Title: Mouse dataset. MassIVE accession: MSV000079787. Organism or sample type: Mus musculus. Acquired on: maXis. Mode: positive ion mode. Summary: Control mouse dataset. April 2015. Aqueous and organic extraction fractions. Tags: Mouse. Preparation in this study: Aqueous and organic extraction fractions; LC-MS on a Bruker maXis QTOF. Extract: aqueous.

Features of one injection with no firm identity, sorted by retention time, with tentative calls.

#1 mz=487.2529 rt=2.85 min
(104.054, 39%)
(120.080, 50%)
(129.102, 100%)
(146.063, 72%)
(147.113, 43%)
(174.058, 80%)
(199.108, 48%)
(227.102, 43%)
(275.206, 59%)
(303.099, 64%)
No confident match or formula.

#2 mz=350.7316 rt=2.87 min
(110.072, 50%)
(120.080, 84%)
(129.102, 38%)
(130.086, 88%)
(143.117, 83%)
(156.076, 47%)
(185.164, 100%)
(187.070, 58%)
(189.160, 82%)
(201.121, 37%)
No annotation.

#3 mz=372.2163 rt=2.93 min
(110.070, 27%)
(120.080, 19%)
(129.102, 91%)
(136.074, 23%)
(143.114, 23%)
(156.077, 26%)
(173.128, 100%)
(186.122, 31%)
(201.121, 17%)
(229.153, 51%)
Unknown.

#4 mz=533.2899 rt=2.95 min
(129.103, 16%)
(136.076, 14%) [C8H10NO+]
(145.059, 14%)
(173.128, 100%) [C8H17N2O2+]
(201.122, 40%) [C9H17N2O3+]
(203.136, 20%)
(213.123, 13%) [C10H17N2O3+]
(244.128, 30%) [C10H18N3O4+]
(313.150, 26%)
(331.161, 17%) [C13H23N4O6+]
Ion C22H41N6O9+, likely [M+H]+ of C22H40N6O9; structure open.

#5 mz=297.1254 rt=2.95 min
(103.055, 24%) [C8H7+]
(104.052, 36%) [C4H10NS+]
(110.071, 71%)
(120.080, 100%)
(121.082, 29%)
(129.104, 34%)
(136.078, 34%) [C5H14NOS+]
(166.084, 52%) [C9H12NO2+]
(175.117, 26%)
(232.099, 26%) [C10H18NO3S+ loss of C4H3N]
Ion C14H21N2O3S+, likely [M+H]+ of C14H20N2O3S; structure open. A better scan would help confirm this.

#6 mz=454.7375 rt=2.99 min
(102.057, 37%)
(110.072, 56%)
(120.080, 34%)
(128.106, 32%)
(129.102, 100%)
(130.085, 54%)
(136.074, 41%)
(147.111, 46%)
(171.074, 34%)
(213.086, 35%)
By mass alone: 147.111 C6H15N2O2+.

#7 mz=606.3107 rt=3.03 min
(136.075, 11%) [C8H10NO+]
(171.148, 32%) [C9H19N2O+]
(173.128, 9%) [C8H17N2O2+]
(181.097, 13%) [C9H13N2O2+]
(182.081, 23%) [C9H12NO3+]
(199.143, 27%) [C10H19N2O2+]
(209.091, 18%) [C10H13N2O3+]
(279.133, 100%) [C14H19N2O4+]
(280.138, 16%)
(390.163, 11%)
Ion C29H44N5O9+, likely [M+H]+ of C29H43N5O9; structure open.
Structure candidates for C29H43N5O9 [M+H]+, most likely first: CC(C)C(N)C(=O)NC(C(=O)NC(CCC(=O)O)C(=O)N1CCCC1C(=O)NC(Cc1ccc(O)cc1)C(=O)O)C(C)C (in silico), p=17%; CC(C)CC(NC(=O)C(C)(C)N)C(=O)NC(CCC(=O)O)C(=O)N1CCCC1C(=O)NC(Cc1ccc(O)cc1)C(=O)O (in silico), p=4%; something else, p=79%

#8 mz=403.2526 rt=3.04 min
(110.072, 16%) [C5H8N3+]
(120.080, 15%)
(129.101, 33%)
(143.117, 100%) [C7H15N2O+]
(144.120, 22%)
(171.112, 38%) [C8H15N2O2+]
(173.128, 22%) [C8H17N2O2+]
(201.123, 14%) [C9H17N2O3+]
(215.137, 17%) [C10H19N2O3+]
(233.149, 28%) [C10H21N2O4+]
Ion C18H35N4O6+, likely [M+H]+ of C18H34N4O6; structure open. A better scan would help confirm this.

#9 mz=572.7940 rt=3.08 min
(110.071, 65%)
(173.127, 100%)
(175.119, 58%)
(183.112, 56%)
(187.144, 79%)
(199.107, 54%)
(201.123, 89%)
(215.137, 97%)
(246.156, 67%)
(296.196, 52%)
No annotation.

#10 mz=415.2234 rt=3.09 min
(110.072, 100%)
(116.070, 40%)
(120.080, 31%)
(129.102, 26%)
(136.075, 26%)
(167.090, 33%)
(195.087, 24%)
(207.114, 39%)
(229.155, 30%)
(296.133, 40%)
Ranked ion formulas (unconfirmed): C23H31N2O5+, score 0.09. By mass alone: 116.070 C5H10NO2+.

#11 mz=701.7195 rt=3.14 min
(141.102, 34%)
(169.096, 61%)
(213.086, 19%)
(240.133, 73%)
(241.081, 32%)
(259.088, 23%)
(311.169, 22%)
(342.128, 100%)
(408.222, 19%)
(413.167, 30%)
Unassigned.

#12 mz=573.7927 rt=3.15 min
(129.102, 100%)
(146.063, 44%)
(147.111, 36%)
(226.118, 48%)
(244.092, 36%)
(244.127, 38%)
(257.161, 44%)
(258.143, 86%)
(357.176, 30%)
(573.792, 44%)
By mass alone: 147.111 C6H15N2O2+.

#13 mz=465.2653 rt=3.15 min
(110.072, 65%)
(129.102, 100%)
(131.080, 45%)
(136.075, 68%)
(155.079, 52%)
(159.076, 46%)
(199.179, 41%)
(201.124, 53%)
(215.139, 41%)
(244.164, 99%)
By mass alone: 131.080 C5H11N2O2+.

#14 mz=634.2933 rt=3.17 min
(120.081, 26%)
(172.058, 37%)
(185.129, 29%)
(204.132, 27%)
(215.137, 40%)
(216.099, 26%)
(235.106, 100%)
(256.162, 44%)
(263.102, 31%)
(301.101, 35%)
No annotation.

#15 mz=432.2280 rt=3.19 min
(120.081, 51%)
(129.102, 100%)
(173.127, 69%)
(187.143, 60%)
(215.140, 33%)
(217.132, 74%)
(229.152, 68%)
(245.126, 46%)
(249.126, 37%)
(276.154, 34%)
Neutral losses: C8H13NO5 to 229.152.

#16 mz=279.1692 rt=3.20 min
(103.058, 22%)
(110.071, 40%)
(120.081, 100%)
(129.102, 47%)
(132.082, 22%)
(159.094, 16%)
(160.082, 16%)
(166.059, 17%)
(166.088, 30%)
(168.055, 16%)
Best ion formula, uncertain: C15H23N2O3+.

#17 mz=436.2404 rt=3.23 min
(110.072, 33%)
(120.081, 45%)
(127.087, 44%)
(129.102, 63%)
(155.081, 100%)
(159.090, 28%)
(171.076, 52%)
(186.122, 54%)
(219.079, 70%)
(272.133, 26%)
Not annotated.

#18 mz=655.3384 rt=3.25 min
(171.112, 34%) [C8H15N2O2+]
(184.070, 18%) [C7H10N3O3+]
(199.106, 70%)
(201.097, 19%) [C7H13N4O3+]
(212.068, 20%)
(229.093, 100%)
(296.160, 12%)
(314.171, 70%)
(315.172, 13%)
(342.177, 43%)
Best ion formula, uncertain: C28H47N8O10+.

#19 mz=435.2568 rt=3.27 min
(129.102, 33%)
(185.164, 92%) [C10H21N2O+]
(199.107, 90%) [C9H15N2O3+]
(204.133, 75%) [C8H18N3O3+]
(215.138, 24%) [C10H19N2O3+]
(227.102, 100%) [C10H15N2O4+]
(301.149, 37%) [C12H21N4O5+]
(318.176, 46%)
(329.180, 39%) [C14H25N4O5+]
(431.258, 30%)
Best ion formula, uncertain: C22H35N4O5+. The call may need more than this one scan.

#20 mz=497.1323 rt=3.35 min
(129.104, 19%)
(130.050, 100%) [C5H8NO3+]
(148.040, 89%) [C8H6NO2+]
(162.021, 26%) [C5H8NO3S+]
(172.060, 62%) [C7H10NO4+]
(179.048, 30%)
(189.032, 24%)
(229.062, 23%)
(247.074, 58%)
(275.068, 74%)
Ion C20H25N4O9S+, likely [M+H]+ of C20H24N4O9S; structure open. Class: Carboxylic acids and derivatives.
Structure candidates for C20H24N4O9S [M+H]+, most likely first: CC(=O)NC(CCC(=O)NC(CSC(=O)c1ccccc1NC=O)C(=O)NCC(=O)O)C(=O)O (in silico), p=10%; something else, p=90%

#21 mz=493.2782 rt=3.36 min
(120.079, 32%)
(129.101, 31%)
(130.050, 86%) [C5H8NO3+]
(148.039, 55%) [C8H6NO2+]
(155.117, 34%) [C8H15N2O+]
(172.060, 43%) [C7H10NO4+]
(247.073, 37%)
(265.085, 73%) [C17H13O3+]
(275.069, 51%) [C18H11O3+]
(493.277, 100%) [C28H37N4O4+ precursor]
Tentatively O=C1C2c3cc(ccc3OC2c2ccc(O)cc2)C2CC(O)=NCCCN1CCCCNCCCN2 or a related isomer (C28H36N4O4, [M+H]+). A better scan would help confirm this.
Structure candidates for C28H36N4O4 [M+H]+, most likely first: O=C1C2c3cc(ccc3OC2c2ccc(O)cc2)C2CC(O)=NCCCN1CCCCNCCCN2, p=31%; O=C1CC2NCCCNCCCCN(CCCN1)C(=O)C=Cc1ccc(O)c(c1)Oc1ccc2cc1, p=11%; O=C1CC2NCCCNCCCCN(CCCN1)C(=O)C1c3c(cccc32)OC1c1ccc(O)cc1, p=10%; O=C1CC2NCCCCNCCCN(CCCN1)C(=O)C1c3cc2ccc3OC1c1ccc(O)cc1, p=5%; something else, p=43%

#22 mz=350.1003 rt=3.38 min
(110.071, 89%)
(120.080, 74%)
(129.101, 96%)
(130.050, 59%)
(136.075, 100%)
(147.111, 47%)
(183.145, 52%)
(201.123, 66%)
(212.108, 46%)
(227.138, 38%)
By mass alone: 130.050 C5H8NO3+.

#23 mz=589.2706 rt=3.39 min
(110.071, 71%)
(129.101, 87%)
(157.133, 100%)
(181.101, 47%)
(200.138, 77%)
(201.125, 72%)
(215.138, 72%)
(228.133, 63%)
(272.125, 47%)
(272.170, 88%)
Unassigned.

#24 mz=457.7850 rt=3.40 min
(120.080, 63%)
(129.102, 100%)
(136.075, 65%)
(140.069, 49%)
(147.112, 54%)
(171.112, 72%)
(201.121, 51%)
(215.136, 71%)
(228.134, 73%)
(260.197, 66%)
No confident match or formula.

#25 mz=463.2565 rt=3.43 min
(110.071, 20%) [C5H8N3+]
(160.078, 31%)
(169.133, 100%) [C9H17N2O+]
(175.119, 19%) [C6H15N4O2+]
(201.123, 34%) [C9H17N2O3+]
(205.101, 19%)
(217.136, 89%) [C10H21N2OS+]
(219.134, 72%) [C9H19N2O4+]
(285.074, 26%)
(332.162, 25%) [C14H26N3O4S+]
Best ion formula, uncertain: C20H39N4O6S+.
Structure candidates for C20H38N4O6S [M+H]+, most likely first: CCC(C)C(N)C(=O)NC(CCSC)C(=O)NC(C(=O)NC(C(=O)O)C(C)C)C(C)O (in silico), p=8%; CSCCC(NC(=O)C(N)CC(C)C)C(=O)NC(C(=O)NC(C(=O)O)C(C)C)C(C)O (in silico), p=5%; something else, p=87%

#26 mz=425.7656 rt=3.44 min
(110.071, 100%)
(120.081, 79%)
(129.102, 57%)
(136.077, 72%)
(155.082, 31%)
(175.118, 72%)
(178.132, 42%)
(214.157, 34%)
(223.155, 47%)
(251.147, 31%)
Not annotated.

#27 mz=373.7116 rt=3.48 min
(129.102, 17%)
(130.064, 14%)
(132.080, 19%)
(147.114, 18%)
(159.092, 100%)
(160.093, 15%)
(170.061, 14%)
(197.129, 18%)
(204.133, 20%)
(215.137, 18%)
Unknown.

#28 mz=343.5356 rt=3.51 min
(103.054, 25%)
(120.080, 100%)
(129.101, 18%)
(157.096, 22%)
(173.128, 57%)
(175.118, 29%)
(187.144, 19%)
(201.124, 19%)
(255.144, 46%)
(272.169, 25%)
By mass alone: 103.054 C8H7+.

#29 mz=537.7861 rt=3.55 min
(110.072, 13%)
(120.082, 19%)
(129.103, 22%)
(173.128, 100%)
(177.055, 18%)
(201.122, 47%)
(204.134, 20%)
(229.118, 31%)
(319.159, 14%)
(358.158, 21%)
Unknown.

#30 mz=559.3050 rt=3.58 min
(110.072, 31%) [C5H8N3+]
(129.103, 39%)
(159.091, 32%) [C10H11N2+]
(175.118, 31%) [C6H15N4O2+]
(185.165, 30%) [C10H21N2O+]
(200.139, 100%) [C9H18N3O2+]
(201.122, 39%)
(213.160, 37%) [C11H21N2O2+]
(215.137, 34%)
(228.133, 68%) [C10H18N3O3+]
Best ion formula, uncertain: C24H43N6O9+. A better scan would help confirm this.

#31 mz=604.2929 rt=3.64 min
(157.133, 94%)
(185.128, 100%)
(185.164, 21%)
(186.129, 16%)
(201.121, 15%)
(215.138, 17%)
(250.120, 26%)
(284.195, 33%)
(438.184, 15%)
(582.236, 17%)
Unassigned.

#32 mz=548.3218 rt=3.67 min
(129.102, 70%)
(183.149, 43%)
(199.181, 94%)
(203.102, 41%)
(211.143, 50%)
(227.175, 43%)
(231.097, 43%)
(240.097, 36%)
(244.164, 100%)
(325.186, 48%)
Best ion formula, uncertain: C27H50NO8S+. The call may need more than this one scan. Much of the strong signal is not assigned to this ion.

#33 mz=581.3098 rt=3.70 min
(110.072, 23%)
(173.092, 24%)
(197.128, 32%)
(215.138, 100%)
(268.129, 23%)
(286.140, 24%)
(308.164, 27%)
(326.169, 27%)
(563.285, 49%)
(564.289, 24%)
Unassigned.

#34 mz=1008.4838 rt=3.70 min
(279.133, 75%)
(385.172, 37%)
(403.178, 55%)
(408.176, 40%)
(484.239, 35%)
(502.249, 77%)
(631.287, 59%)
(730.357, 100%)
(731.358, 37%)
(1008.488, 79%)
Best ion formula, uncertain: C45H70N9O17+.
